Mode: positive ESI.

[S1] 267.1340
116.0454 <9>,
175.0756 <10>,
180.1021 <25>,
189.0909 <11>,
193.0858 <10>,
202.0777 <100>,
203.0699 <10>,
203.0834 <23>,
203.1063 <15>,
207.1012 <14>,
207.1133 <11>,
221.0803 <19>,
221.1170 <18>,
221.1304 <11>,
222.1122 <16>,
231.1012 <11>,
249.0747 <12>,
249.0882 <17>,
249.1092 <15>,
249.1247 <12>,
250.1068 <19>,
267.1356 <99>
The ion is C13H19N2O4+. A better scan would help confirm this. Elutes at 3.5 min.

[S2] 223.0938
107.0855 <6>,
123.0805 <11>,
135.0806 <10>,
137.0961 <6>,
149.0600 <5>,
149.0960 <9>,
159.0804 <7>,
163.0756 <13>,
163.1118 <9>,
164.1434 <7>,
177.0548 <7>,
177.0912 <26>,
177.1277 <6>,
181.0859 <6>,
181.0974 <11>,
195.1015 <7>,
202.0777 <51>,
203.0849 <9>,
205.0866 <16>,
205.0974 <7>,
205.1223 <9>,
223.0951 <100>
Likely formula C10H16O4 ([M+Na]+, ion C10H16NaO4+). Elutes at 3.7 min.

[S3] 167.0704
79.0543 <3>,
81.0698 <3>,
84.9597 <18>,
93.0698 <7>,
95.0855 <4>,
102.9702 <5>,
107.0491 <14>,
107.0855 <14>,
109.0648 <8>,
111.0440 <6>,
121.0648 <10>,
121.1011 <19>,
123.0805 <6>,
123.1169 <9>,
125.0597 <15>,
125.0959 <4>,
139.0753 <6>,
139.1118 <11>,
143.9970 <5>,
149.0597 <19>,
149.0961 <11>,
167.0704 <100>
Likely formula C9H10O3 ([M+H]+, ion C9H11O3+). Elutes at 3.6 min.
Peaks:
- 79.0543 = C6H7+
- 81.0698 = C6H9+
- 93.0698 = C7H9+
- 95.0855 = C7H11+
- 107.0491 = C7H7O+
- 109.0648 = C7H9O+
- 111.0440 = C6H7O2+
- 121.0648 = C8H9O+
- 125.0597 = C7H9O2+
- 139.0753 = C8H11O2+
- 149.0597 = C9H9O2+
- 167.0704 = C9H11O3+ precursor
Candidates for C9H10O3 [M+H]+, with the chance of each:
- 6% 3-phenyllactic acid, O=C(O)C(O)Cc1ccccc1
- 4% 3-[5-(hydroxymethyl)furan-2-yl]-2-methylprop-2-enal, CC(C=O)=Cc1ccc(CO)o1
- 90% something else

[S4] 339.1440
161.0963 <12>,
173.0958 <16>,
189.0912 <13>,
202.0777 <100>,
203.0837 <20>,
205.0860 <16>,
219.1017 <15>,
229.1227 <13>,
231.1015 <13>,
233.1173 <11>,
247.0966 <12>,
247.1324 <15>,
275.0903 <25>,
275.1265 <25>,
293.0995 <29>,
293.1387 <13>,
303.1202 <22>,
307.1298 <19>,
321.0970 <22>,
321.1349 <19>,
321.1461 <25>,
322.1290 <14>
Likely formula C17H22O7 ([M+H]+, ion C17H23O7+). Elutes at 3.6 min.
Peaks:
- 161.0963 = C11H13O+
- 173.0958 = C12H13O+
- 189.0912 = C12H13O2+
- 205.0860 = C12H13O3+
- 219.1017 = C13H15O3+
- 229.1227 = C15H17O2+
- 231.1015 = C14H15O3+
- 233.1173 = C14H17O3+
- 247.0966 = C14H15O4+
- 247.1324 = C15H19O3+
- 293.1387 = C16H21O5+

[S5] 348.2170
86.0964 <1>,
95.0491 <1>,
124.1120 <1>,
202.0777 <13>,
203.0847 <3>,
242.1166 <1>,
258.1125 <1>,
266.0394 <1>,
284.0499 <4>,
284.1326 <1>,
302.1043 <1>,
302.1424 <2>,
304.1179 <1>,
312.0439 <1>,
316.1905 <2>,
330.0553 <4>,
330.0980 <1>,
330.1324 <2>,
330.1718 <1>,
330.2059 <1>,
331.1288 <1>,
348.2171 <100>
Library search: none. Formula: undetermined. Mass differences fit CH4O to 316.1905. Fragments with one fitting formula: 124.1120 C8H14N+. Elutes at 3.7 min.

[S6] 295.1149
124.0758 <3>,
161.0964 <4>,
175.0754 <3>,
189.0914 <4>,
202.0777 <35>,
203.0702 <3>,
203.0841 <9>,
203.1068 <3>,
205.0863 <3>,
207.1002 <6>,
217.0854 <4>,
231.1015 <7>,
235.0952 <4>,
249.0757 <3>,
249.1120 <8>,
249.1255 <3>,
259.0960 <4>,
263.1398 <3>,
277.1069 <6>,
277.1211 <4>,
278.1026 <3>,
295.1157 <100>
Best ion formula, uncertain: C13H20NaO6+. This ion alone may not settle the call. Elutes at 3.6 min.

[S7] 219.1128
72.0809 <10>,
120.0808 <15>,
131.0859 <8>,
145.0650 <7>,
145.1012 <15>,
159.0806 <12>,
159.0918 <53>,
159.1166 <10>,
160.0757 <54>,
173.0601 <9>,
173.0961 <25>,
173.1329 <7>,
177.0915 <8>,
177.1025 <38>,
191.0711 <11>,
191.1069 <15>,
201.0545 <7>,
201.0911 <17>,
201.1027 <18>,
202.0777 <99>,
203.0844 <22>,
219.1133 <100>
Likely formula C12H14N2O2 ([M+H]+, ion C12H15N2O2+). Elutes at 3.6 min.
Peaks:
- 72.0809 = C4H10N+
- 120.0808 = C8H10N+
- 131.0859 = C10H11+
- 145.0650 = C10H9O+
- 145.1012 = C11H13+
- 159.0806 = C11H11O+
- 159.0918 = C10H11N2+
- 160.0757 = C10H10NO+
- 173.0601 = C11H9O2+
- 177.0915 = C11H13O2+
- 177.1025 = C10H13N2O+
- 201.1027 = C12H13N2O+
- 219.1133 = C12H15N2O2+ precursor

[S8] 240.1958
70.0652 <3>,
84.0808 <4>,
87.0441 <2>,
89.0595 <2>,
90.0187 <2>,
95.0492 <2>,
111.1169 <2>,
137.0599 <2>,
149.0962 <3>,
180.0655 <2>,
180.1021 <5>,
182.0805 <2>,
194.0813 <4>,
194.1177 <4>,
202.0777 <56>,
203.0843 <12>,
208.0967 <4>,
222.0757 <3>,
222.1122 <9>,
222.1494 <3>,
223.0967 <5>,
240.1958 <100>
Best ion formula, uncertain: C14H26NO2+. This spectrum alone may not be enough to confirm it. Elutes at 3.7 min.

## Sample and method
Listed for the study as a whole: Synechococcus, environmental samples
Instrument: Orbitrap Exploris 480
Sample: material: DOM extract with high algal extract (45 ug); method: Pos mode, MS2, Orbitrap Exploris 480, C18
Project: DOM Interlab Ring Trial LCMS - Lab 26
Keywords: LCMS, DOM, Algal, Interlab
MassIVE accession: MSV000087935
